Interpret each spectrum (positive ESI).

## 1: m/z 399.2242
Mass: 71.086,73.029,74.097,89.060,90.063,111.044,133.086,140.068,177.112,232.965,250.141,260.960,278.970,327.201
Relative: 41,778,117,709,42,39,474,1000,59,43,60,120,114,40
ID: Likely formula C17H34O10 ([M+H]+, ion C17H35O10+). This scan alone may not settle the call. Confidence 0.83. Retention time: 1.4 min.
Fragment ions: 71.086 C5H11+; 73.029 C3H5O2+; 89.060 C4H9O2+; 133.086 C6H13O3+; 177.112 C8H17O4+
Chance of each structure for C17H34O10 [M+H]+: O=COCCOCCOCCOCCOCCOCCOCCOCCO (in silico): 0.13; O=C(O)CCOCCOCCOCCOCCOCCOCCOCCO: 0.12; not listed: 0.75

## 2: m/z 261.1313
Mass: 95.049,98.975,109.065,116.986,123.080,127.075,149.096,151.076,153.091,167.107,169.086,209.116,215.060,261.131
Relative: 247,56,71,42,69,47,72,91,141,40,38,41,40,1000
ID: [M+Na]+ of C10H22O6; best candidate, uncertain: pentaethylene glycol, OCCOCCOCCOCCOCCO. This ion alone may not settle the call. Confidence 0.67. Retention time: 1.4 min.
Fragment ions: 95.049 C6H7O+; 109.065 C7H9O+; 123.080 C8H11O+; 127.075 C7H11O2+; 151.076 C9H11O2+; 153.091 C9H13O2+; 167.107 C10H15O2+; 169.086 C9H13O3+; 261.131 precursor

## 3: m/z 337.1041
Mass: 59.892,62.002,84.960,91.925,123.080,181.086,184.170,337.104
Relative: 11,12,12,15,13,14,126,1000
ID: Ion formula probably C18H18NaO5+. This scan alone may not settle the call. Retention time: 1.4 min.

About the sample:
Organism: Homo sapiens
Instrument: Q Exactive
Run details: time: day 6; method: C18 reverse phase, positive ESI, Q Exactive; extract: ethanol-water (9:1); material: feces
